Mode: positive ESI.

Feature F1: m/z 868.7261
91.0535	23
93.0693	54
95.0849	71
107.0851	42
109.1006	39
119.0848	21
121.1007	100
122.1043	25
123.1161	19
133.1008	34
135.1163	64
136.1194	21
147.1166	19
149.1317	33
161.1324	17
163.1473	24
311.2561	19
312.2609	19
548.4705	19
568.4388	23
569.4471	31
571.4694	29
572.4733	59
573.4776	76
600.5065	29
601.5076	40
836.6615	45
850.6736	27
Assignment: By mass alone: 163.1473 C12H19+, 161.1324 C12H17+, 149.1317 C11H17+, 147.1166 C11H15+, 135.1163 C10H15+, 133.1008 C10H13+, 123.1161 C9H15+, 121.1007 C9H13+, 119.0848 C9H11+, 109.1006 C8H13+, 107.0851 C8H11+, 95.0849 C7H11+, 93.0693 C7H9+, 91.0535 C7H7+. Elutes at 1577 s.

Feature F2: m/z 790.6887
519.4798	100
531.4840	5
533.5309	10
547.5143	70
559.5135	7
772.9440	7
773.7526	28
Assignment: Composition C49H92NO6+; not identified further. A better scan would help confirm this. Elutes at 1574 s.

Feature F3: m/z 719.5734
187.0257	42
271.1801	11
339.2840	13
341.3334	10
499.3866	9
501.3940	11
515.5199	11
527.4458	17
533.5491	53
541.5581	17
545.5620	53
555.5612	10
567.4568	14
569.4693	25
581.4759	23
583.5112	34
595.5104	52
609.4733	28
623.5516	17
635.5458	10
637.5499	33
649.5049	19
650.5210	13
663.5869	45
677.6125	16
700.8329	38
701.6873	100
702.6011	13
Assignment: Composition C51H75O2+; not identified further. A better scan would help confirm this. Elutes at 1583 s.

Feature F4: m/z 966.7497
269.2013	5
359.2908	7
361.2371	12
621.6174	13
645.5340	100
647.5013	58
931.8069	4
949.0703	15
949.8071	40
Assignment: Ion formula probably C63H100NO6+. Elutes at 1572 s.

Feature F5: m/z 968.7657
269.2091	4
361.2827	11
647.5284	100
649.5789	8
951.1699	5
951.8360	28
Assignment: Composition C63H102NO6+; not identified further. A better scan would help confirm this. Elutes at 1596 s.

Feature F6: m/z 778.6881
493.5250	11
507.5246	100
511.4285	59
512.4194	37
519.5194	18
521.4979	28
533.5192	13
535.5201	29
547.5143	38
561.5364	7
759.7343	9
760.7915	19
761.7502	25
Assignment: Composition C48H92NO6+; not identified further. A better scan would help confirm this. Elutes at 1587 s.

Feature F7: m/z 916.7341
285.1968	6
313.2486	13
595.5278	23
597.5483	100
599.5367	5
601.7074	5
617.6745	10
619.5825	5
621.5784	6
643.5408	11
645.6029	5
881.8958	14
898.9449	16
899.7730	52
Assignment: Ion formula probably C59H98NO6+. Elutes at 1585 s.

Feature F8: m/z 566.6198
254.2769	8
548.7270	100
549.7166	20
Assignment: Reads as inorganic or metal-containing ion. A better scan would help confirm this. Elutes at 1570 s.

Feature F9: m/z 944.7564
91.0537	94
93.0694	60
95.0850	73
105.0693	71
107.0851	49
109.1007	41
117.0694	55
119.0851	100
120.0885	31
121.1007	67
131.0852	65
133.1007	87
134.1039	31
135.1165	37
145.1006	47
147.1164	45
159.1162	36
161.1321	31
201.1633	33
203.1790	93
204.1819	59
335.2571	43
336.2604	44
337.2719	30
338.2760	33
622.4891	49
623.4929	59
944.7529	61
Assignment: By mass alone: 161.1321 C12H17+, 159.1162 C12H15+, 147.1164 C11H15+, 145.1006 C11H13+, 135.1165 C10H15+, 133.1007 C10H13+, 131.0852 C10H11+, 121.1007 C9H13+, 119.0851 C9H11+, 117.0694 C9H9+, 109.1007 C8H13+, 107.0851 C8H11+, 105.0693 C8H9+, 95.0850 C7H11+, 93.0694 C7H9+, 91.0537 C7H7+. Elutes at 1581 s.

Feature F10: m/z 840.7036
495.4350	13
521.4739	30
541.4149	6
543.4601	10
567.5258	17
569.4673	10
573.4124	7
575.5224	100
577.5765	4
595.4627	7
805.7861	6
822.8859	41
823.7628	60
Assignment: Ion C53H94NO6+, likely [M+NH4]+ of C53H90O6; structure open. Elutes at 1595 s.

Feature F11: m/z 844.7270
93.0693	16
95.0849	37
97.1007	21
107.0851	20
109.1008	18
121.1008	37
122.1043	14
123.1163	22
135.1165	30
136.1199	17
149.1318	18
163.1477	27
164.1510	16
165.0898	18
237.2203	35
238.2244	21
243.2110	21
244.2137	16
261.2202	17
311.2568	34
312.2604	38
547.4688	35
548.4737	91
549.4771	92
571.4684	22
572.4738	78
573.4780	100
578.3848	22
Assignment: Ion formula probably C53H96NO6+. What was isolated is the M+2 isotope of that ion. Elutes at 1594 s.

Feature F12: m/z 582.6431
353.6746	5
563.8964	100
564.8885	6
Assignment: Reads as inorganic or metal-containing ion. A better scan would help confirm this. Elutes at 1598 s.

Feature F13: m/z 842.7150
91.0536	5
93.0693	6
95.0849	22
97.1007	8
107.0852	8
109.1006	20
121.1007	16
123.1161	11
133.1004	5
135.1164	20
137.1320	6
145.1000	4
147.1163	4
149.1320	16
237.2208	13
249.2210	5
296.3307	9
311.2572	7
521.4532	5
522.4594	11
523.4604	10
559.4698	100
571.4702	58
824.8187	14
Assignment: Ion C53H96NO6+, likely [M+NH4]+ of C53H92O6; structure open. Elutes at 1585 s.
Peak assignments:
571.4702: C37H63O4+
559.4698: C36H63O4+
521.4532: C33H61O4+
311.2572: C19H35O3+
296.3307: C20H42N+
249.2210: C17H29O+
237.2208: C16H29O+
149.1320: C11H17+
147.1163: C11H15+
145.1000: C11H13+
137.1320: C10H17+
135.1164: C10H15+
133.1004: C10H13+
123.1161: C9H15+
121.1007: C9H13+
109.1006: C8H13+
107.0852: C8H11+
97.1007: C7H13+
95.0849: C7H11+
93.0693: C7H9+
91.0536: C7H7+

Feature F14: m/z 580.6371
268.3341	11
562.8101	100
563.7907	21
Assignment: Reads as inorganic or metal-containing ion. A better scan would help confirm this. Elutes at 1587 s.

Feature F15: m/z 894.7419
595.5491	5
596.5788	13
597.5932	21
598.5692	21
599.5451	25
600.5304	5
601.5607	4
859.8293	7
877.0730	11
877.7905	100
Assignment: Ion formula probably C57H98NO6+. What was isolated is the M+2 isotope of that ion. Elutes at 1573 s.

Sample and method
Source given for the study: soil microbial community
MS platform: LTQ Orbitrap Velos Pro
Material: arid grassland soil
Time: 30 min after wet-up
Treatment: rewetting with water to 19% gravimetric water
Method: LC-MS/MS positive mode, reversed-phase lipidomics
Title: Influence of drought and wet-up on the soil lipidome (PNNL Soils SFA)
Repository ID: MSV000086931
